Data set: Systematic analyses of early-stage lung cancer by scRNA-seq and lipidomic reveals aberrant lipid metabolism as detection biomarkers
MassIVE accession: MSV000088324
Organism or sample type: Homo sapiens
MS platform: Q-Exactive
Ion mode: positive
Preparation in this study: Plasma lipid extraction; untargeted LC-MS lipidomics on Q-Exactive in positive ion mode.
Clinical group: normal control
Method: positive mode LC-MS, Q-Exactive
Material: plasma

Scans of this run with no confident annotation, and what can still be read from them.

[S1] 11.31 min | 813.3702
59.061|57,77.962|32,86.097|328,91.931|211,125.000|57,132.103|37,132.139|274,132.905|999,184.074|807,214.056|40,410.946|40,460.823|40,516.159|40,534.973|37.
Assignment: Low-mass fragments fit 132.139 C7H18NO+, 86.097 C5H12N+, 59.061 C2H7N2+. No confident formula. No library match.

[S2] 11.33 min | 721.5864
59.061|211 C2H7N2+,60.082|24,86.097|160 C5H12N+,91.929|137,125.000|104 C2H6O4P+,184.074|999 C5H15NO4P+,185.078|23,721.584|24 C39H82N2O7P+ precursor.
Assignment: A weak lead: SM 34:0;O3, C39H81N2O7P, [M+H]+. A better scan would help confirm this.

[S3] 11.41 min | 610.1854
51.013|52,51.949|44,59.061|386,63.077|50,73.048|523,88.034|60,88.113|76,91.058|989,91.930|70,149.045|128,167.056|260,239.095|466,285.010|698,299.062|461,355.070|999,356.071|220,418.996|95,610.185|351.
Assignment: Reads as siloxane background ion.

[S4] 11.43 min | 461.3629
57.071|209 C4H9+,59.061|999,71.086|275 C5H11+,83.086|23,85.102|311 C6H13+,99.118|23,149.023|183 C8H5O3+,211.990|21,304.086|23,341.307|210 C21H41O3+,342.305|32.
Assignment: The ion is C29H49O4+.

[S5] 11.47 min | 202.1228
145.089|9,173.084|13,174.092|414 C11H12NO+ (loss of C2H4),175.095|34,202.123|999 C13H16NO+ precursor.
Assignment: Tentatively 6-ethoxy-2,4-dimethylquinoline, CCOc1ccc2nc(C)cc(C)c2c1 (C13H15NO, [M+H]+).
Candidates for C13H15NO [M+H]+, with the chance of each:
- 6-ethoxy-2,4-dimethylquinoline, CCOc1ccc2nc(C)cc(C)c2c1: 0.67
- other: 0.33

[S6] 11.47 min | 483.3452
57.071|435 C4H9+,59.061|118,61.026|24,71.086|527 C5H11+,73.029|28 C3H5O2+,85.102|447 C6H13+,88.113|33,89.060|71,91.932|154,92.030|27,97.009|32,99.117|41 C7H15+,101.060|281 C5H9O2+,111.045|257 C6H7O2+,116.882|32,129.055|285 C6H9O3+,133.087|38,147.065|190 C6H11O4+,283.177|62,297.243|199,308.846|32,483.346|999 C29H48NaO4+ precursor.
Assignment: [M+Na]+ of C29H48O4; a weak lead is 2-O-(8-methylnonyl) 1-O-undecyl benzene-1,2-dicarboxylate, CCCCCCCCCCCOC(=O)c1ccccc1C(=O)OCCCCCCCC(C)C or something close to it. Another ion of the same compound would help confirm this.

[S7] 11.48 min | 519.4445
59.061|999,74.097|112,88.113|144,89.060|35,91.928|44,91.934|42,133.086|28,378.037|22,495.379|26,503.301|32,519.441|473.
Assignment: Low-mass fragments fit 88.113 C5H14N+, 74.097 C4H12N+, 59.061 C2H7N2+. No confident formula. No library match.

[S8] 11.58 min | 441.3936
55.055|50 C4H7+,57.071|353 C4H9+,59.061|999,71.086|653 C5H11+,80.948|46,83.050|52 C5H7O+,85.102|317 C6H13+,87.045|62 C4H7O2+,88.113|83,91.931|75,96.036|45,101.060|469 C5H9O2+,102.129|44,111.045|416 C6H7O2+,129.055|475 C6H9O3+,147.066|399 C6H11O4+,161.887|46,226.067|52,311.257|58,321.086|44.
Assignment: C27H53O4+; most likely C27H52O4 as [M+H]+. No structure assigned.
Candidates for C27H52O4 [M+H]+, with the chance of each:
- CCCCCCCCCCCCCOC(=O)CCCCC(=O)OCCCCCCCC (in silico): 0.14
- other: 0.86

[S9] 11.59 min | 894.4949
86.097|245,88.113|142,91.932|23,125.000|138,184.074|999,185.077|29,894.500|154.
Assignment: Low-mass fragments fit 88.113 C5H14N+, 86.097 C5H12N+. No confident formula. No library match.

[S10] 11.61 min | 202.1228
173.084|14,174.092|403 C11H12NO+ (loss of C2H4),175.095|34,202.123|999 C13H16NO+ precursor.
Assignment: Tentatively 6-ethoxy-2,4-dimethylquinoline, CCOc1ccc2nc(C)cc(C)c2c1 (C13H15NO, [M+H]+).
Candidates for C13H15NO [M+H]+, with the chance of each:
- 6-ethoxy-2,4-dimethylquinoline, CCOc1ccc2nc(C)cc(C)c2c1: 0.66
- other: 0.34

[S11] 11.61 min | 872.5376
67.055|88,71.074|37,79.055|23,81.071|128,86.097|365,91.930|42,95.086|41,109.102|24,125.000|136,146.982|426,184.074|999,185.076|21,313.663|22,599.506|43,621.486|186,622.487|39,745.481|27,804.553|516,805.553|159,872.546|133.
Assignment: Low-mass fragments fit 86.097 C5H12N+, 81.071 C6H9+, 67.055 C5H7+. No confident formula. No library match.

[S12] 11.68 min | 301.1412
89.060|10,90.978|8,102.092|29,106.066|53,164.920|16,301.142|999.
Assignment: Low-mass fragments fit 106.066 C7H8N+, 89.060 C4H9O2+. Commonly read as 89.060 (polyethylene glycol unit), though other structures fit. No confident formula. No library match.

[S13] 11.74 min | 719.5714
59.061|20,60.082|22,86.097|164 C5H12N+,91.929|25,125.000|67,184.074|999 C5H15NO4P+,719.565|104.
Assignment: C39H80N2O7P+; most likely C39H79N2O7P as [M+H]+. No structure assigned.

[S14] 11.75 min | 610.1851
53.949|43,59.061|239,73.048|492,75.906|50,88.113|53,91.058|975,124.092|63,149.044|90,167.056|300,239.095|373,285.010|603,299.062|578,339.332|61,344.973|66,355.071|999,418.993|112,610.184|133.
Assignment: Reads as siloxane background ion.

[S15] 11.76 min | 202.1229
145.089|9,173.084|11,174.092|420 C11H12NO+ (loss of C2H4),175.095|34,202.123|999 C13H16NO+ precursor.
Assignment: Tentatively 6-ethoxy-2,4-dimethylquinoline, CCOc1ccc2nc(C)cc(C)c2c1 (C13H15NO, [M+H]+).
Candidates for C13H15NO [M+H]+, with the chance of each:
- 6-ethoxy-2,4-dimethylquinoline, CCOc1ccc2nc(C)cc(C)c2c1: 0.66
- other: 0.34

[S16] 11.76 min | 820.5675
59.061|21,60.082|30,67.055|23,86.097|272 C5H12N+,91.933|42,125.000|90 C2H6O4P+,162.956|24,184.074|999 C5H15NO4P+,645.052|23,680.188|22,706.237|21,820.566|218 C43H83NO11P+ precursor.
Assignment: Tentative composition C43H83NO11P+.

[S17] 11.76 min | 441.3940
56.064|49,57.071|639 C4H9+,59.061|999,71.086|750 C5H11+,76.044|47,83.050|107 C5H7O+,85.102|363 C6H13+,87.045|52 C4H7O2+,88.113|80,91.933|375,101.060|519 C5H9O2+,111.045|508 C6H7O2+,129.055|664 C6H9O3+,147.066|509 C6H11O4+,231.233|54 C14H31O2+,241.182|63 C14H25O3+,311.261|110 C19H35O3+,320.214|51.
Assignment: C27H53O4+; most likely C27H52O4 as [M+H]+. No structure assigned. Likely class: Fatty Acyls.
Candidates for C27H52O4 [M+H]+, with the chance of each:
- CCCCCCCCCCCCCOC(=O)CCCCC(=O)OCCCCCCCC (in silico): 0.14
- other: 0.86

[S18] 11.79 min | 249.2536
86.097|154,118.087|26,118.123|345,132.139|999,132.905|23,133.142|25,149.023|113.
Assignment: Low-mass fragments fit 132.139 C7H18NO+, 118.123 C6H16NO+. No confident formula. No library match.

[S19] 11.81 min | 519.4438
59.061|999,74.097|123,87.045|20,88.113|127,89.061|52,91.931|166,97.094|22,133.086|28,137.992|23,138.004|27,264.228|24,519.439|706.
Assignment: Low-mass fragments fit 89.061 C4H9O2+, 88.113 C5H14N+, 74.097 C4H12N+, 59.061 C2H7N2+. No confident formula. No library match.
